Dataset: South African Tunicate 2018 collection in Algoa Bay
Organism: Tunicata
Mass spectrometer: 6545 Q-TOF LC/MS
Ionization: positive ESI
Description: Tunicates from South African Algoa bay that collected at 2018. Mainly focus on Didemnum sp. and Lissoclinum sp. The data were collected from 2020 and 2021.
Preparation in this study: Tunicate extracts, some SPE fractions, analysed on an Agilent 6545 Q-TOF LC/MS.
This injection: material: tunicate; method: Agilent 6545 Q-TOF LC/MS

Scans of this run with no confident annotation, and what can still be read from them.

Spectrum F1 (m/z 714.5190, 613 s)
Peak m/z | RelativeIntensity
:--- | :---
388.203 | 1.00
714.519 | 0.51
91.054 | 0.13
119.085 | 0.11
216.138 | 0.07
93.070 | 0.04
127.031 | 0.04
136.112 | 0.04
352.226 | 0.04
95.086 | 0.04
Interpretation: Low-mass fragments fit 119.085 C9H11+, 91.054 C7H7+.

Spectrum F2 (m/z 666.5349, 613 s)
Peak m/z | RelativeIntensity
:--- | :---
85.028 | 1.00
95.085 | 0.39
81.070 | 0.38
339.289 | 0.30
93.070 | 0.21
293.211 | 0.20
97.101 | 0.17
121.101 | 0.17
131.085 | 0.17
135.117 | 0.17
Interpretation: Low-mass fragments fit 135.117 C10H15+, 131.085 C10H11+, 121.101 C9H13+, 97.101 C7H13+, 95.085 C7H11+, 93.070 C7H9+, 85.028 C4H5O2+, 81.070 C6H9+.

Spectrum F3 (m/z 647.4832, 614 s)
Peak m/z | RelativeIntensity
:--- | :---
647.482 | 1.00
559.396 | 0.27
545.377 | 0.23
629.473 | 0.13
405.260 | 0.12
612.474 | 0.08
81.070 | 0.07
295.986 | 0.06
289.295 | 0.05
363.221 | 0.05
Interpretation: Precursor loses H2O to 629.473. Low-mass fragments fit 81.070 C6H9+.

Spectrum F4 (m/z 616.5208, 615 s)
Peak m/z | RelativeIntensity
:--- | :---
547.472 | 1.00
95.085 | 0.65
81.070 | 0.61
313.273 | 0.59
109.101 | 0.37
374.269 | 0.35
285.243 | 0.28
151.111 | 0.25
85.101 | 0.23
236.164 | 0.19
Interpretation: Low-mass fragments fit 109.101 C8H13+, 95.085 C7H11+, 85.101 C6H13+, 81.070 C6H9+.

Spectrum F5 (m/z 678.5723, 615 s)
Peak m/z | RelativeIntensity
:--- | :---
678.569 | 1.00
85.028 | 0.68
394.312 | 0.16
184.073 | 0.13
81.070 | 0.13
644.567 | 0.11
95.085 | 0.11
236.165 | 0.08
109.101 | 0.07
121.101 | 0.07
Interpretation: Low-mass fragments fit 121.101 C9H13+, 109.101 C8H13+, 95.085 C7H11+, 85.028 C4H5O2+, 81.070 C6H9+.

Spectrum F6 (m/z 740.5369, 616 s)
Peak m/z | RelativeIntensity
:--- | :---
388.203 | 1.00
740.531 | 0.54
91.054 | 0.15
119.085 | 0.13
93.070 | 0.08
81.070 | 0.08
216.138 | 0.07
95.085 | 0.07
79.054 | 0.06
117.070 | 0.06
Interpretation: Low-mass fragments fit 119.085 C9H11+, 117.070 C9H9+, 95.085 C7H11+, 93.070 C7H9+, 91.054 C7H7+, 81.070 C6H9+, 79.054 C6H7+. Possible markers: 91.054 (benzyl or tropylium).

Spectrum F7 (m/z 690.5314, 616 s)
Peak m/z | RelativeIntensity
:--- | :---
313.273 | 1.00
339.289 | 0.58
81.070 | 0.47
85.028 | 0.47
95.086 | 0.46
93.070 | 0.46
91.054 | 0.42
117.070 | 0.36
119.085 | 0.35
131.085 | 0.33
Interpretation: Low-mass fragments fit 131.085 C10H11+, 119.085 C9H11+, 117.070 C9H9+, 95.086 C7H11+, 93.070 C7H9+, 91.054 C7H7+, 85.028 C4H5O2+, 81.070 C6H9+. Possible markers: 91.054 (benzyl or tropylium). Candidate ion formulas, none certain: C41H72NO7+ (100% of fragment height).

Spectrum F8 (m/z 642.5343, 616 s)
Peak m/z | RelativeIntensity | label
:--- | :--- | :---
573.488 | 1.00 | 
81.070 | 0.86 | C6H9+
95.085 | 0.76 | C7H11+
311.258 | 0.62 | C19H35O3+
109.101 | 0.39 | C8H13+
337.273 | 0.38 | C21H37O3+
83.086 | 0.38 | C6H11+
93.070 | 0.34 | C7H9+
493.389 | 0.32 | 
121.101 | 0.31 | C9H13+
Interpretation: Tentative composition C37H72NO7+. Estimated probability 0.56.

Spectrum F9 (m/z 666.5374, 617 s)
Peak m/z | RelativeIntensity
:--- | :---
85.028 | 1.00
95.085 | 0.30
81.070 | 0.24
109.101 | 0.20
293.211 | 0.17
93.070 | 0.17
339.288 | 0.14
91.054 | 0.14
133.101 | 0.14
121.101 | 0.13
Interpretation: Low-mass fragments fit 133.101 C10H13+, 121.101 C9H13+, 109.101 C8H13+, 95.085 C7H11+, 93.070 C7H9+, 91.054 C7H7+, 85.028 C4H5O2+, 81.070 C6H9+.

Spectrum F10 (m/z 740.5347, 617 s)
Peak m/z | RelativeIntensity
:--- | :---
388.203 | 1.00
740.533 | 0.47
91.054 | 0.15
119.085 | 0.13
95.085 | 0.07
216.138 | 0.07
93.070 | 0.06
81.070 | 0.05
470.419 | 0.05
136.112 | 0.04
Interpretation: Low-mass fragments fit 119.085 C9H11+, 95.085 C7H11+, 93.070 C7H9+, 91.054 C7H7+, 81.070 C6H9+.

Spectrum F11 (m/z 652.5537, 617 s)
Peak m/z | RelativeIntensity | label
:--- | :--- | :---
652.551 | 1.00 | precursor
85.028 | 0.80 | C4H5O2+
115.087 | 0.20 | 
340.248 | 0.16 | C19H34NO4+
268.191 | 0.15 | C15H26NO3+
536.466 | 0.12 | C33H62NO4+ (C6H12O2 lost)
81.070 | 0.12 | C6H9+
109.101 | 0.11 | C8H13+
350.233 | 0.08 | C20H32NO4+
133.101 | 0.07 | C10H13+
Interpretation: Tentative composition C39H74NO6+. A better scan would help confirm this. Estimated probability 0.79.

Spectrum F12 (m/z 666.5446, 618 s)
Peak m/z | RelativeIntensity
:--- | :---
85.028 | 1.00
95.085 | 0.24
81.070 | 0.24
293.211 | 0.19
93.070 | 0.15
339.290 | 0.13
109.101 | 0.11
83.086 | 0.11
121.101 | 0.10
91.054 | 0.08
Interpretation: Low-mass fragments fit 121.101 C9H13+, 109.101 C8H13+, 95.085 C7H11+, 93.070 C7H9+, 91.054 C7H7+, 85.028 C4H5O2+, 83.086 C6H11+, 81.070 C6H9+. Candidate ion formulas, none certain: C43H72NO4+ (100% of fragment height).

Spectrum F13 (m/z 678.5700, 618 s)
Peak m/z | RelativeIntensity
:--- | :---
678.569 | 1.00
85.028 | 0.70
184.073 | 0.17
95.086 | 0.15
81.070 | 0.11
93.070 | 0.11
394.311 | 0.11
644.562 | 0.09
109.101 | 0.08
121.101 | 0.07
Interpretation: Low-mass fragments fit 121.101 C9H13+, 109.101 C8H13+, 95.086 C7H11+, 93.070 C7H9+, 85.028 C4H5O2+, 81.070 C6H9+.

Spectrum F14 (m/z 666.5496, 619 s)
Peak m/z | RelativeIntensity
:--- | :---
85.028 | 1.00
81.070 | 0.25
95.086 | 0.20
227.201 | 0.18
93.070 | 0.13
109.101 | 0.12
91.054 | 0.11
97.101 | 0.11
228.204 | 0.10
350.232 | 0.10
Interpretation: Low-mass fragments fit 109.101 C8H13+, 97.101 C7H13+, 95.086 C7H11+, 93.070 C7H9+, 91.054 C7H7+, 85.028 C4H5O2+, 81.070 C6H9+. Candidate ion formulas, none certain: C36H76NO9+ (96% of fragment height).

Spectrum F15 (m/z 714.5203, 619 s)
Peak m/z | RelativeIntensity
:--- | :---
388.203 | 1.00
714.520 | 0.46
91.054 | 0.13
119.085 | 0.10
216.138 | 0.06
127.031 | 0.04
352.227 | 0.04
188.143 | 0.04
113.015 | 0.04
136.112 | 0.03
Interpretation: Low-mass fragments fit 119.085 C9H11+, 91.054 C7H7+. Candidate ion formulas, none certain: C43H73NO5P+ (100% of fragment height).

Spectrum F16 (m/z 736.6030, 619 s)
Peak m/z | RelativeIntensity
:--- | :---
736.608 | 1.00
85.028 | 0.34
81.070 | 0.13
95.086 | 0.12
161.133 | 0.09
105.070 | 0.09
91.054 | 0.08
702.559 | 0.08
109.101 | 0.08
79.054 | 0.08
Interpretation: Low-mass fragments fit 161.133 C12H17+, 109.101 C8H13+, 105.070 C8H9+, 95.086 C7H11+, 91.054 C7H7+, 85.028 C4H5O2+, 81.070 C6H9+, 79.054 C6H7+. Possible markers: 91.054 (benzyl or tropylium). Candidate ion formulas, none certain: C51H78NO2+ (100% of fragment height).

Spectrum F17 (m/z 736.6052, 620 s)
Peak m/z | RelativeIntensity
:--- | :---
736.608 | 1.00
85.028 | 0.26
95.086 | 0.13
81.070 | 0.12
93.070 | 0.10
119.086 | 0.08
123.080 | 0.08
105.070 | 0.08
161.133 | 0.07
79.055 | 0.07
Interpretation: Candidate ion formulas, none certain: C44H82NO7+ (100% of fragment height); C51H78NO2+ (100% of fragment height). Top candidate: [M+H]+ of C44H81NO7. Under C44H82NO7+: fragment formulas: 161.133 C12H17+, 123.080 C8H11O+, 119.086 C9H11+, 105.070 C8H9+, 95.086 C7H11+, 93.070 C7H9+, 85.028 C4H5O2+, 81.070 C6H9+, 79.055 C6H7+.

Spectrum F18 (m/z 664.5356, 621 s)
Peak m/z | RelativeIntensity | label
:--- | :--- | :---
227.200 | 1.00 | C14H27O2+
85.028 | 0.22 | C4H5O2+
107.085 | 0.08 | C8H11+
81.070 | 0.08 | C6H9+
93.070 | 0.07 | C7H9+
289.216 | 0.07 | C19H29O2+
646.566 | 0.06 | 
350.232 | 0.06 | C20H32NO4+
135.117 | 0.06 | C10H15+
95.085 | 0.05 | C7H11+
Interpretation: Tentative composition C36H74NO9+. Estimated probability 0.59.
Structure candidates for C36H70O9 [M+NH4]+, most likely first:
CCCCCCCCCCCC(=O)OCCOCCOCCOCCOCCOCCOC(=O)CCCCCCCCCCC (19%)
not listed (81%)

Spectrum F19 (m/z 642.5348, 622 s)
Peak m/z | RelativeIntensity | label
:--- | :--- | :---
573.487 | 1.00 | 
339.289 | 0.67 | C21H39O3+
95.085 | 0.66 | C7H11+
81.070 | 0.57 | C6H9+
109.101 | 0.47 | C8H13+
121.101 | 0.27 | C9H13+
83.086 | 0.26 | C6H11+
309.243 | 0.25 | C19H33O3+
135.117 | 0.25 | C10H15+
311.257 | 0.24 | C19H35O3+
Interpretation: Tentative composition C37H72NO7+. Estimated probability 0.56.

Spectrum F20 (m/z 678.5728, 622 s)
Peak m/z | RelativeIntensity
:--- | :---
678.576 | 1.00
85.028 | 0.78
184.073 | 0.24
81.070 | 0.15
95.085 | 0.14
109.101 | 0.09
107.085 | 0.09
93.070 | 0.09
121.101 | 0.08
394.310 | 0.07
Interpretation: Low-mass fragments fit 121.101 C9H13+, 109.101 C8H13+, 107.085 C8H11+, 95.085 C7H11+, 93.070 C7H9+, 85.028 C4H5O2+, 81.070 C6H9+.

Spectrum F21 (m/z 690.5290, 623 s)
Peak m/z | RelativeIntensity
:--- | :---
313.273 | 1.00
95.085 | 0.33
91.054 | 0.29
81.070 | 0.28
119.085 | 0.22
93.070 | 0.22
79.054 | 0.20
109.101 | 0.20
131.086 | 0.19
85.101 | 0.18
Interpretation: Low-mass fragments fit 131.086 C10H11+, 119.085 C9H11+, 109.101 C8H13+, 95.085 C7H11+, 93.070 C7H9+, 91.054 C7H7+, 85.101 C6H13+, 81.070 C6H9+, 79.054 C6H7+. Possible markers: 91.054 (benzyl or tropylium). Candidate ion formulas, none certain: C41H72NO7+ (100% of fragment height).

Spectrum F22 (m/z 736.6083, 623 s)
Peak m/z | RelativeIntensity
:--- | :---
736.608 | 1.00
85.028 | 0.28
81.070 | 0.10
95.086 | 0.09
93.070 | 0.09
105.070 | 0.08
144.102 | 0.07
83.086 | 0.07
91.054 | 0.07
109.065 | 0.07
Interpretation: Candidate ion formulas, none certain: C44H82NO7+ (100% of fragment height). Top candidate: [M+H]+ of C44H81NO7. Under C44H82NO7+: main product ions: 144.102 C7H14NO2+, 109.065 C7H9O+, 105.070 C8H9+, 95.086 C7H11+, 93.070 C7H9+, 91.054 C7H7+, 85.028 C4H5O2+, 83.086 C6H11+, 81.070 C6H9+.

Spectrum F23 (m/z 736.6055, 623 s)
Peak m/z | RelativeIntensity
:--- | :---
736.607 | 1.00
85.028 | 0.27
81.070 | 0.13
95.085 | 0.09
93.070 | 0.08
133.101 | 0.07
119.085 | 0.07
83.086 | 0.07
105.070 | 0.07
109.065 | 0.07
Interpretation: Candidate ion formulas, none certain: C44H82NO7+ (100% of fragment height); C51H78NO2+ (100% of fragment height). Top candidate: [M+H]+ of C44H81NO7. Under C44H82NO7+: assigned ions: 133.101 C10H13+, 119.085 C9H11+, 109.065 C7H9O+, 105.070 C8H9+, 95.085 C7H11+, 93.070 C7H9+, 85.028 C4H5O2+, 83.086 C6H11+, 81.070 C6H9+.

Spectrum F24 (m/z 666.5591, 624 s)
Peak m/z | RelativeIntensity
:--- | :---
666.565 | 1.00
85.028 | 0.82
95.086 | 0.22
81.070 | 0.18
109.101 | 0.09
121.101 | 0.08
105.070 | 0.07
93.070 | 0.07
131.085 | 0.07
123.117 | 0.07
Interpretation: Low-mass fragments fit 131.085 C10H11+, 123.117 C9H15+, 121.101 C9H13+, 109.101 C8H13+, 105.070 C8H9+, 95.086 C7H11+, 93.070 C7H9+, 85.028 C4H5O2+, 81.070 C6H9+. Candidate ion formulas, none certain: C40H77NO4P+ (89% of fragment height).

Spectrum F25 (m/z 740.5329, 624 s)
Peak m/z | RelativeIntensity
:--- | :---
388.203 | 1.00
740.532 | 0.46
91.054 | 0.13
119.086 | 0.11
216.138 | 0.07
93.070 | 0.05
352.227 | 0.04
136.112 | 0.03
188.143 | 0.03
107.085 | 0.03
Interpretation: Low-mass fragments fit 119.086 C9H11+, 91.054 C7H7+.

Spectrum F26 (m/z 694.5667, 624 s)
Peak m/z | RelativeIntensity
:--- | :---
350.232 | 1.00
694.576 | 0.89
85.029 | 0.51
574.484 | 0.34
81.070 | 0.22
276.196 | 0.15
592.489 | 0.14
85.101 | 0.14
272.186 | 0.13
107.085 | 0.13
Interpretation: Low-mass fragments fit 107.085 C8H11+, 85.101 C6H13+, 85.029 C4H5O2+, 81.070 C6H9+.

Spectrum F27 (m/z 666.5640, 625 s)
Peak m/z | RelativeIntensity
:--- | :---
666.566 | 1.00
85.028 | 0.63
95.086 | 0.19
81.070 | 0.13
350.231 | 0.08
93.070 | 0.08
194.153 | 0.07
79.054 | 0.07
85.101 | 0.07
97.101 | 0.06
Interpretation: Low-mass fragments fit 97.101 C7H13+, 95.086 C7H11+, 93.070 C7H9+, 85.101 C6H13+, 85.028 C4H5O2+, 81.070 C6H9+, 79.054 C6H7+. Candidate ion formulas, none certain: C40H76NO6+ (89% of fragment height).

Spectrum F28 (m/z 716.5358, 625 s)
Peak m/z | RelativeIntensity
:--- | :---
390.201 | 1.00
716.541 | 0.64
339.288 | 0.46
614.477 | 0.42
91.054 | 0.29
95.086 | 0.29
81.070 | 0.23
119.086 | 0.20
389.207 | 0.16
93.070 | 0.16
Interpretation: Low-mass fragments fit 119.086 C9H11+, 95.086 C7H11+, 93.070 C7H9+, 91.054 C7H7+, 81.070 C6H9+. Possible markers: 91.054 (benzyl or tropylium).

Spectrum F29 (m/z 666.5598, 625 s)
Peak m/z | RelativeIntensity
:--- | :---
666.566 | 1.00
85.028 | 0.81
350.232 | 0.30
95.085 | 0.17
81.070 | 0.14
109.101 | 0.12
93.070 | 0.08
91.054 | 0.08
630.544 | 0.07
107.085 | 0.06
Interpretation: Low-mass fragments fit 109.101 C8H13+, 107.085 C8H11+, 95.085 C7H11+, 93.070 C7H9+, 91.054 C7H7+, 85.028 C4H5O2+, 81.070 C6H9+.

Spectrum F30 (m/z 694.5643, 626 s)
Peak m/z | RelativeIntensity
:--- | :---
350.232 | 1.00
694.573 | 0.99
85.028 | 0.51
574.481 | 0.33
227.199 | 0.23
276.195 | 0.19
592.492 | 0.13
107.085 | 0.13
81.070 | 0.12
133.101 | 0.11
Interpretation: Low-mass fragments fit 133.101 C10H13+, 107.085 C8H11+, 85.028 C4H5O2+, 81.070 C6H9+. Candidate ion formulas, none certain: C41H76NO7+ (100% of fragment height).

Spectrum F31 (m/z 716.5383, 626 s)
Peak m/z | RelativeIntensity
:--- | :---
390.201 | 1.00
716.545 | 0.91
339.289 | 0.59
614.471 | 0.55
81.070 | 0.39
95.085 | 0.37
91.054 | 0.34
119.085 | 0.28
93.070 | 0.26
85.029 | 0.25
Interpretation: Low-mass fragments fit 119.085 C9H11+, 95.085 C7H11+, 93.070 C7H9+, 91.054 C7H7+, 85.029 C4H5O2+, 81.070 C6H9+. Possible markers: 91.054 (benzyl or tropylium).

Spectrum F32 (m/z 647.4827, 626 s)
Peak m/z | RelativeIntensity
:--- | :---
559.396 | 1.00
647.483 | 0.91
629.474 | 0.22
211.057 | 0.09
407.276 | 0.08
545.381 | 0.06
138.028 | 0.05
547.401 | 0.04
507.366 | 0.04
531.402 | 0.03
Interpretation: Precursor loses H2O to 629.474. Candidate ion formulas, none certain: C34H67N2O9+ (80% of fragment height); C37H68NaO7+ (80% of fragment height). Top candidate: [M+H]+ of C34H66N2O9. Under C34H67N2O9+: assigned ions: 629.474 C34H65N2O8+, 559.396 C29H55N2O8+, 547.401 C33H55O6+, 545.381 C28H53N2O8+, 407.276 C19H39N2O7+, 211.057 C5H11N2O7+.

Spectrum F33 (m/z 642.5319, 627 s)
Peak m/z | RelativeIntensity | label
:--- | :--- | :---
313.273 | 1.00 | C19H37O3+
81.070 | 0.74 | C6H9+
95.085 | 0.73 | C7H11+
109.101 | 0.60 | C8H13+
507.403 | 0.51 | 
573.488 | 0.48 | 
93.070 | 0.44 | C7H9+
85.101 | 0.38 | C6H13+
83.086 | 0.37 | C6H11+
467.373 | 0.32 | C28H51O5+ (C9H21NO2 lost)
Interpretation: Ion C37H72NO7+, likely [M+NH4]+ of C37H68O7; structure open. A better scan would help confirm this. Estimated probability 0.79.

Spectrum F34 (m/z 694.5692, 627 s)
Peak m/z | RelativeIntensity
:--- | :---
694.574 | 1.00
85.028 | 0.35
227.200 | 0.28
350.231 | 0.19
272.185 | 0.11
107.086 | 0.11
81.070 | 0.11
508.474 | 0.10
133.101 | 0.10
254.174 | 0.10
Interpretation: Low-mass fragments fit 133.101 C10H13+, 107.086 C8H11+, 85.028 C4H5O2+, 81.070 C6H9+.
